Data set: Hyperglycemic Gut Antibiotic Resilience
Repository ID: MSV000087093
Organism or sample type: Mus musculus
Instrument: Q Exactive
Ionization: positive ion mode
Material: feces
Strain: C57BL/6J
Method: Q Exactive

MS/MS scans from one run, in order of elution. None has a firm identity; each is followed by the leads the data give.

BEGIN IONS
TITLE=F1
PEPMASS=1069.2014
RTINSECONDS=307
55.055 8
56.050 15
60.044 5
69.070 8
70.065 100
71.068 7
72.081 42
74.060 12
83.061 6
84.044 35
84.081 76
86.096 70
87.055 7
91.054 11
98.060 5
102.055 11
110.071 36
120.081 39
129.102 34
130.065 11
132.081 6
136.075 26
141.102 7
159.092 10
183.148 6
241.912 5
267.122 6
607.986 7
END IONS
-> By mass alone: 159.092 C10H11N2+, 141.102 C7H13N2O+, 136.075 C8H10NO+, 132.081 C9H10N+, 130.065 C9H8N+, 129.102 C6H13N2O+, 120.081 C8H10N+, 110.071 C5H8N3+, 102.055 C4H8NO2+, 98.060 C5H8NO+, 91.054 C7H7+, 87.055 C3H7N2O+, 86.096 C5H12N+, 84.081 C5H10N+, 84.044 C4H6NO+, 83.061 C4H7N2+, 74.060 C3H8NO+, 72.081 C4H10N+, 70.065 C4H8N+, 69.070 C5H9+, 60.044 C2H6NO+, 56.050 C3H6N+, 55.055 C4H7+. Commonly read as 136.075 (tyrosine immonium), 120.081 (phenylalanine immonium), 110.071 (histidine immonium), though other structures fit.

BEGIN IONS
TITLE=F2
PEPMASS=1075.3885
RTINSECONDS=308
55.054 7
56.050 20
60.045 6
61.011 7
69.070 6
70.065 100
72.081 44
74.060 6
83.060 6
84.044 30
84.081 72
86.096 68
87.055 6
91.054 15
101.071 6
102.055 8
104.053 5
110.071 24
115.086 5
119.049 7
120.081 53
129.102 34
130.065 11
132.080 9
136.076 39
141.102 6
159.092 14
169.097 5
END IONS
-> By mass alone: 169.097 C8H13N2O2+, 159.092 C10H11N2+, 141.102 C7H13N2O+, 136.076 C8H10NO+, 132.080 C9H10N+, 130.065 C9H8N+, 129.102 C6H13N2O+, 120.081 C8H10N+, 115.086 C5H11N2O+, 110.071 C5H8N3+, 102.055 C4H8NO2+, 101.071 C4H9N2O+, 91.054 C7H7+, 87.055 C3H7N2O+, 86.096 C5H12N+, 84.081 C5H10N+, 84.044 C4H6NO+, 83.060 C4H7N2+, 74.060 C3H8NO+, 72.081 C4H10N+, 70.065 C4H8N+, 69.070 C5H9+, 60.045 C2H6NO+, 56.050 C3H6N+, 55.054 C4H7+. Commonly read as 136.076 (tyrosine immonium), 120.081 (phenylalanine immonium), 110.071 (histidine immonium), though other structures fit.

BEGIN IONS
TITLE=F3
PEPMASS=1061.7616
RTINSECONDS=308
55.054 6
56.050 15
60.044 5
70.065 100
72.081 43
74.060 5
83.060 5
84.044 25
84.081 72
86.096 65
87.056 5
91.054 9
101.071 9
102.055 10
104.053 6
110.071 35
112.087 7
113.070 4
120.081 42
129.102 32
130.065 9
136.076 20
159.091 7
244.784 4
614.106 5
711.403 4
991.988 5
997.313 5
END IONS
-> By mass alone: 159.091 C10H11N2+, 136.076 C8H10NO+, 130.065 C9H8N+, 129.102 C6H13N2O+, 120.081 C8H10N+, 112.087 C5H10N3+, 110.071 C5H8N3+, 102.055 C4H8NO2+, 101.071 C4H9N2O+, 91.054 C7H7+, 86.096 C5H12N+, 84.081 C5H10N+, 84.044 C4H6NO+, 72.081 C4H10N+, 70.065 C4H8N+, 56.050 C3H6N+, 55.054 C4H7+. Commonly read as 136.076 (tyrosine immonium), 120.081 (phenylalanine immonium), 110.071 (histidine immonium), though other structures fit.

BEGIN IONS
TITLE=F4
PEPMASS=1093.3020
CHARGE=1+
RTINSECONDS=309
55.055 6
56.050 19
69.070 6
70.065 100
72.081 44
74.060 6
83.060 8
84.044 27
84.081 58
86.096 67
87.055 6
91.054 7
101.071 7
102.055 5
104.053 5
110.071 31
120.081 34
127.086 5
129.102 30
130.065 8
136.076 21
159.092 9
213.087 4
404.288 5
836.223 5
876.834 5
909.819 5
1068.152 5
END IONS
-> By mass alone: 159.092 C10H11N2+, 136.076 C8H10NO+, 130.065 C9H8N+, 129.102 C6H13N2O+, 120.081 C8H10N+, 110.071 C5H8N3+, 102.055 C4H8NO2+, 101.071 C4H9N2O+, 91.054 C7H7+, 87.055 C3H7N2O+, 86.096 C5H12N+, 84.081 C5H10N+, 84.044 C4H6NO+, 83.060 C4H7N2+, 74.060 C3H8NO+, 72.081 C4H10N+, 70.065 C4H8N+, 69.070 C5H9+, 56.050 C3H6N+, 55.055 C4H7+. Commonly read as 136.076 (tyrosine immonium), 120.081 (phenylalanine immonium), 110.071 (histidine immonium), though other structures fit.

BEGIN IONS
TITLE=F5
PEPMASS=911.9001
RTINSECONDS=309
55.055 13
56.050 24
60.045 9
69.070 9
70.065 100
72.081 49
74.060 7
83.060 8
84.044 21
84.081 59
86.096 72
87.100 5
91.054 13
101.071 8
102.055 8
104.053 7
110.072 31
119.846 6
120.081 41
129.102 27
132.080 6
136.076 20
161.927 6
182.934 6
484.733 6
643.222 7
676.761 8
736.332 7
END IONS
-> By mass alone: 136.076 C8H10NO+, 132.080 C9H10N+, 129.102 C6H13N2O+, 120.081 C8H10N+, 102.055 C4H8NO2+, 101.071 C4H9N2O+, 91.054 C7H7+, 86.096 C5H12N+, 84.081 C5H10N+, 84.044 C4H6NO+, 83.060 C4H7N2+, 74.060 C3H8NO+, 72.081 C4H10N+, 70.065 C4H8N+, 69.070 C5H9+, 60.045 C2H6NO+, 56.050 C3H6N+, 55.055 C4H7+. Commonly read as 136.076 (tyrosine immonium), 120.081 (phenylalanine immonium), 86.096 (leucine or isoleucine immonium), though other structures fit.

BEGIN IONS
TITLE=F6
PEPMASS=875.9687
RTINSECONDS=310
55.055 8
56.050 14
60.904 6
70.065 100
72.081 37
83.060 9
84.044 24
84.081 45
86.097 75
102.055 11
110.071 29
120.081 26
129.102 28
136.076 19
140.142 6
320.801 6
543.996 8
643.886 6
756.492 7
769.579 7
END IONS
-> By mass alone: 136.076 C8H10NO+, 129.102 C6H13N2O+, 120.081 C8H10N+, 110.071 C5H8N3+, 102.055 C4H8NO2+, 86.097 C5H12N+, 84.081 C5H10N+, 84.044 C4H6NO+, 83.060 C4H7N2+, 72.081 C4H10N+, 70.065 C4H8N+, 56.050 C3H6N+, 55.055 C4H7+. Commonly read as 136.076 (tyrosine immonium), 120.081 (phenylalanine immonium), 110.071 (histidine immonium), though other structures fit.

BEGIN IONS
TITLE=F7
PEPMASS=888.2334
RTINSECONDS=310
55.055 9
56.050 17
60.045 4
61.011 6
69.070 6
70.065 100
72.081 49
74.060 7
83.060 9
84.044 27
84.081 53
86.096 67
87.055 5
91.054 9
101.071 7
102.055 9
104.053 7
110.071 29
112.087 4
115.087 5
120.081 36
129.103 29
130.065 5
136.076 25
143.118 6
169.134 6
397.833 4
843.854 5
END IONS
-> By mass alone: 169.134 C9H17N2O+, 143.118 C7H15N2O+, 136.076 C8H10NO+, 130.065 C9H8N+, 129.103 C6H13N2O+, 120.081 C8H10N+, 110.071 C5H8N3+, 102.055 C4H8NO2+, 101.071 C4H9N2O+, 91.054 C7H7+, 87.055 C3H7N2O+, 86.096 C5H12N+, 84.081 C5H10N+, 84.044 C4H6NO+, 83.060 C4H7N2+, 74.060 C3H8NO+, 72.081 C4H10N+, 70.065 C4H8N+, 69.070 C5H9+, 56.050 C3H6N+, 55.055 C4H7+. Commonly read as 136.076 (tyrosine immonium), 120.081 (phenylalanine immonium), 110.071 (histidine immonium), though other structures fit.

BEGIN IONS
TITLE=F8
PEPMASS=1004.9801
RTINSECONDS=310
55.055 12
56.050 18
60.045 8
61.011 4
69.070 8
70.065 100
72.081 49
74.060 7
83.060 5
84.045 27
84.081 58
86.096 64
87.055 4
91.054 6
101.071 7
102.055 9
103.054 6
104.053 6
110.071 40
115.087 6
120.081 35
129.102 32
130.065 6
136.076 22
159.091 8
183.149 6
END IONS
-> By mass alone: 159.091 C10H11N2+, 136.076 C8H10NO+, 130.065 C9H8N+, 129.102 C6H13N2O+, 120.081 C8H10N+, 115.087 C5H11N2O+, 110.071 C5H8N3+, 103.054 C8H7+, 102.055 C4H8NO2+, 101.071 C4H9N2O+, 91.054 C7H7+, 86.096 C5H12N+, 84.081 C5H10N+, 84.045 C4H6NO+, 74.060 C3H8NO+, 72.081 C4H10N+, 70.065 C4H8N+, 69.070 C5H9+, 60.045 C2H6NO+, 56.050 C3H6N+, 55.055 C4H7+. Commonly read as 136.076 (tyrosine immonium), 120.081 (phenylalanine immonium), 110.071 (histidine immonium), though other structures fit.

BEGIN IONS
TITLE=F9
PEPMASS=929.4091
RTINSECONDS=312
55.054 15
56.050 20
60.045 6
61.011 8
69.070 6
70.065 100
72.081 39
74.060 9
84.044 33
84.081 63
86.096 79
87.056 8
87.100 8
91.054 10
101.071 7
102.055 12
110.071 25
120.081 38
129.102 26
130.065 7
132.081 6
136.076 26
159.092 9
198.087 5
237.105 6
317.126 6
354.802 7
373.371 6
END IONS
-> By mass alone: 159.092 C10H11N2+, 136.076 C8H10NO+, 132.081 C9H10N+, 130.065 C9H8N+, 129.102 C6H13N2O+, 120.081 C8H10N+, 110.071 C5H8N3+, 102.055 C4H8NO2+, 101.071 C4H9N2O+, 91.054 C7H7+, 87.056 C3H7N2O+, 86.096 C5H12N+, 84.081 C5H10N+, 84.044 C4H6NO+, 74.060 C3H8NO+, 72.081 C4H10N+, 70.065 C4H8N+, 69.070 C5H9+, 60.045 C2H6NO+, 56.050 C3H6N+, 55.054 C4H7+. Commonly read as 136.076 (tyrosine immonium), 120.081 (phenylalanine immonium), 110.071 (histidine immonium), though other structures fit.

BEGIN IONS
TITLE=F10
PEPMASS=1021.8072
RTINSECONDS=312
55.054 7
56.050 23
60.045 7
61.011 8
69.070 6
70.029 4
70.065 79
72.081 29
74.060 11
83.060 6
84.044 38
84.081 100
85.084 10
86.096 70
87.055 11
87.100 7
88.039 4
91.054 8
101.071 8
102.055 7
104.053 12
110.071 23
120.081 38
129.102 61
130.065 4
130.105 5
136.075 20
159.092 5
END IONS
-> By mass alone: 159.092 C10H11N2+, 129.102 C6H13N2O+, 120.081 C8H10N+, 110.071 C5H8N3+, 102.055 C4H8NO2+, 101.071 C4H9N2O+, 91.054 C7H7+, 87.055 C3H7N2O+, 86.096 C5H12N+, 84.081 C5H10N+, 84.044 C4H6NO+, 83.060 C4H7N2+, 74.060 C3H8NO+, 72.081 C4H10N+, 70.065 C4H8N+, 69.070 C5H9+, 60.045 C2H6NO+, 56.050 C3H6N+, 55.054 C4H7+. Commonly read as 120.081 (phenylalanine immonium), 110.071 (histidine immonium), 86.096 (leucine or isoleucine immonium), though other structures fit.

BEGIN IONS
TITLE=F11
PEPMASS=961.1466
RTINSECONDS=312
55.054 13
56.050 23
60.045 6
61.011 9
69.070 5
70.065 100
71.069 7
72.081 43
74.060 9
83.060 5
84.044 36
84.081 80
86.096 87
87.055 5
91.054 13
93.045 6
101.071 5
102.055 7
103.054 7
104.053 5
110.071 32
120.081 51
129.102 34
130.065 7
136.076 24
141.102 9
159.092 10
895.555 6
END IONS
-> By mass alone: 159.092 C10H11N2+, 141.102 C7H13N2O+, 136.076 C8H10NO+, 130.065 C9H8N+, 129.102 C6H13N2O+, 120.081 C8H10N+, 110.071 C5H8N3+, 103.054 C8H7+, 102.055 C4H8NO2+, 101.071 C4H9N2O+, 93.045 C5H5N2+, 91.054 C7H7+, 87.055 C3H7N2O+, 86.096 C5H12N+, 84.081 C5H10N+, 84.044 C4H6NO+, 74.060 C3H8NO+, 72.081 C4H10N+, 70.065 C4H8N+, 69.070 C5H9+, 60.045 C2H6NO+, 56.050 C3H6N+, 55.054 C4H7+. Commonly read as 136.076 (tyrosine immonium), 120.081 (phenylalanine immonium), 110.071 (histidine immonium), though other structures fit.

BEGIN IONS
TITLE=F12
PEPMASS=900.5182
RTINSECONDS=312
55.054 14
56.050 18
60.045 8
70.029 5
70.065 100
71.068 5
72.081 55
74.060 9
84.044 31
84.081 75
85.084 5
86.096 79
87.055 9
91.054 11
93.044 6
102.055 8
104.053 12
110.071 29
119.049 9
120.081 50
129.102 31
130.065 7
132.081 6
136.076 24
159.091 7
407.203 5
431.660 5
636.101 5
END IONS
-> By mass alone: 136.076 C8H10NO+, 132.081 C9H10N+, 130.065 C9H8N+, 129.102 C6H13N2O+, 120.081 C8H10N+, 110.071 C5H8N3+, 102.055 C4H8NO2+, 93.044 C5H5N2+, 91.054 C7H7+, 87.055 C3H7N2O+, 86.096 C5H12N+, 84.081 C5H10N+, 84.044 C4H6NO+, 74.060 C3H8NO+, 72.081 C4H10N+, 70.065 C4H8N+, 70.029 C3H4NO+, 60.045 C2H6NO+, 56.050 C3H6N+, 55.054 C4H7+. Commonly read as 136.076 (tyrosine immonium), 120.081 (phenylalanine immonium), 110.071 (histidine immonium), though other structures fit.

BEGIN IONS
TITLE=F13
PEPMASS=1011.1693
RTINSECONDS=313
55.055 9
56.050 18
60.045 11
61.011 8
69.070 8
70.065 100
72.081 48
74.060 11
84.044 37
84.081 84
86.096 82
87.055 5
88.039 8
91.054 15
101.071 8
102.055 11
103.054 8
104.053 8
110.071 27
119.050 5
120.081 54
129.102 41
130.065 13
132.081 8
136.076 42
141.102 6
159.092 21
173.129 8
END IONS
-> By mass alone: 141.102 C7H13N2O+, 136.076 C8H10NO+, 132.081 C9H10N+, 130.065 C9H8N+, 129.102 C6H13N2O+, 120.081 C8H10N+, 110.071 C5H8N3+, 103.054 C8H7+, 102.055 C4H8NO2+, 101.071 C4H9N2O+, 91.054 C7H7+, 88.039 C3H6NO2+, 87.055 C3H7N2O+, 86.096 C5H12N+, 84.081 C5H10N+, 84.044 C4H6NO+, 74.060 C3H8NO+, 72.081 C4H10N+, 70.065 C4H8N+, 69.070 C5H9+, 60.045 C2H6NO+, 56.050 C3H6N+, 55.055 C4H7+. Commonly read as 136.076 (tyrosine immonium), 120.081 (phenylalanine immonium), 110.071 (histidine immonium), though other structures fit.

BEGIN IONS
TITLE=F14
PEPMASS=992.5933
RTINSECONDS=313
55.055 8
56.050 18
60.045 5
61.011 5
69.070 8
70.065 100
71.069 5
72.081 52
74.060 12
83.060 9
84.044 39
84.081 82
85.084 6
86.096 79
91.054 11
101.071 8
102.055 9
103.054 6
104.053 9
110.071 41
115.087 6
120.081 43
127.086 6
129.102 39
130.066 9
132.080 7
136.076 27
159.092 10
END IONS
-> By mass alone: 159.092 C10H11N2+, 136.076 C8H10NO+, 132.080 C9H10N+, 130.066 C9H8N+, 129.102 C6H13N2O+, 127.086 C6H11N2O+, 120.081 C8H10N+, 115.087 C5H11N2O+, 110.071 C5H8N3+, 103.054 C8H7+, 102.055 C4H8NO2+, 101.071 C4H9N2O+, 91.054 C7H7+, 86.096 C5H12N+, 84.081 C5H10N+, 84.044 C4H6NO+, 83.060 C4H7N2+, 74.060 C3H8NO+, 72.081 C4H10N+, 70.065 C4H8N+, 69.070 C5H9+, 60.045 C2H6NO+, 56.050 C3H6N+, 55.055 C4H7+. Commonly read as 136.076 (tyrosine immonium), 120.081 (phenylalanine immonium), 110.071 (histidine immonium), though other structures fit.

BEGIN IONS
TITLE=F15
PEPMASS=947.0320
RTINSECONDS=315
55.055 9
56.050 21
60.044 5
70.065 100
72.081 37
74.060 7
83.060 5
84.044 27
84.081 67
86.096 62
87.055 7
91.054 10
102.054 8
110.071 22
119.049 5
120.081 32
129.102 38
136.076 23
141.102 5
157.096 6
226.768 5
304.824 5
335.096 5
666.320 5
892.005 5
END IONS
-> By mass alone: 136.076 C8H10NO+, 129.102 C6H13N2O+, 120.081 C8H10N+, 110.071 C5H8N3+, 102.054 C4H8NO2+, 91.054 C7H7+, 87.055 C3H7N2O+, 86.096 C5H12N+, 84.081 C5H10N+, 84.044 C4H6NO+, 74.060 C3H8NO+, 72.081 C4H10N+, 70.065 C4H8N+, 56.050 C3H6N+, 55.055 C4H7+. Commonly read as 136.076 (tyrosine immonium), 120.081 (phenylalanine immonium), 110.071 (histidine immonium), though other structures fit.

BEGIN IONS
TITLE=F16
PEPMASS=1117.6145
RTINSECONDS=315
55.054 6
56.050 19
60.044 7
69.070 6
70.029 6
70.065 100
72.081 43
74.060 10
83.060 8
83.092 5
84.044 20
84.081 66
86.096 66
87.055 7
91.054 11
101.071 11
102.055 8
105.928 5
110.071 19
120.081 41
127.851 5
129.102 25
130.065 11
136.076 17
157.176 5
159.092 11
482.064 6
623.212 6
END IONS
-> By mass alone: 159.092 C10H11N2+, 136.076 C8H10NO+, 130.065 C9H8N+, 129.102 C6H13N2O+, 120.081 C8H10N+, 110.071 C5H8N3+, 102.055 C4H8NO2+, 101.071 C4H9N2O+, 91.054 C7H7+, 87.055 C3H7N2O+, 86.096 C5H12N+, 84.081 C5H10N+, 84.044 C4H6NO+, 83.060 C4H7N2+, 74.060 C3H8NO+, 72.081 C4H10N+, 70.065 C4H8N+, 70.029 C3H4NO+, 69.070 C5H9+, 60.044 C2H6NO+, 56.050 C3H6N+, 55.054 C4H7+. Commonly read as 136.076 (tyrosine immonium), 120.081 (phenylalanine immonium), 110.071 (histidine immonium), though other structures fit.

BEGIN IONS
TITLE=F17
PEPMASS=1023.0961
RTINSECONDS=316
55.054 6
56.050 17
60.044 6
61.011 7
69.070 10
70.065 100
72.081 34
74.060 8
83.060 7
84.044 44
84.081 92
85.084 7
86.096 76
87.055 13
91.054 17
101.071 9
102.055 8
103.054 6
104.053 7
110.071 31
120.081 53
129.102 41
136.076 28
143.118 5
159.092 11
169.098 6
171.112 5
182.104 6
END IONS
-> By mass alone: 159.092 C10H11N2+, 143.118 C7H15N2O+, 136.076 C8H10NO+, 129.102 C6H13N2O+, 120.081 C8H10N+, 110.071 C5H8N3+, 103.054 C8H7+, 102.055 C4H8NO2+, 101.071 C4H9N2O+, 91.054 C7H7+, 87.055 C3H7N2O+, 86.096 C5H12N+, 84.081 C5H10N+, 84.044 C4H6NO+, 83.060 C4H7N2+, 74.060 C3H8NO+, 72.081 C4H10N+, 70.065 C4H8N+, 69.070 C5H9+, 60.044 C2H6NO+, 56.050 C3H6N+, 55.054 C4H7+. Commonly read as 136.076 (tyrosine immonium), 120.081 (phenylalanine immonium), 110.071 (histidine immonium), though other structures fit.

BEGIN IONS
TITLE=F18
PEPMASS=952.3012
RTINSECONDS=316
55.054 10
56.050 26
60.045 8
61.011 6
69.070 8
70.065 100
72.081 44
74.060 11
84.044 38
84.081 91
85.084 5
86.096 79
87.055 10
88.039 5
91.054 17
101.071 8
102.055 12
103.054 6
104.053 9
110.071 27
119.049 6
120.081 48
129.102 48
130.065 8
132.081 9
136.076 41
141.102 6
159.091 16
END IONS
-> By mass alone: 159.091 C10H11N2+, 141.102 C7H13N2O+, 136.076 C8H10NO+, 132.081 C9H10N+, 130.065 C9H8N+, 129.102 C6H13N2O+, 120.081 C8H10N+, 110.071 C5H8N3+, 103.054 C8H7+, 102.055 C4H8NO2+, 101.071 C4H9N2O+, 91.054 C7H7+, 87.055 C3H7N2O+, 86.096 C5H12N+, 84.081 C5H10N+, 84.044 C4H6NO+, 74.060 C3H8NO+, 72.081 C4H10N+, 70.065 C4H8N+, 69.070 C5H9+, 60.045 C2H6NO+, 56.050 C3H6N+, 55.054 C4H7+. Commonly read as 159.091 (tryptophan immonium), 136.076 (tyrosine immonium), 120.081 (phenylalanine immonium), though other structures fit.

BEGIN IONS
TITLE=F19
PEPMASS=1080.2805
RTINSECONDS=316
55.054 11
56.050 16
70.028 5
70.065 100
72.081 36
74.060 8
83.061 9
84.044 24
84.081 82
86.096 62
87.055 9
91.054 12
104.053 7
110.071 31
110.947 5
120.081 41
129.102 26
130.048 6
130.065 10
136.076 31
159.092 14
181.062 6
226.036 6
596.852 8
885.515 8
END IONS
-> By mass alone: 159.092 C10H11N2+, 136.076 C8H10NO+, 130.065 C9H8N+, 129.102 C6H13N2O+, 120.081 C8H10N+, 110.071 C5H8N3+, 91.054 C7H7+, 87.055 C3H7N2O+, 86.096 C5H12N+, 84.081 C5H10N+, 84.044 C4H6NO+, 83.061 C4H7N2+, 74.060 C3H8NO+, 72.081 C4H10N+, 70.065 C4H8N+, 70.028 C3H4NO+, 56.050 C3H6N+, 55.054 C4H7+. Commonly read as 136.076 (tyrosine immonium), 120.081 (phenylalanine immonium), 110.071 (histidine immonium), though other structures fit.
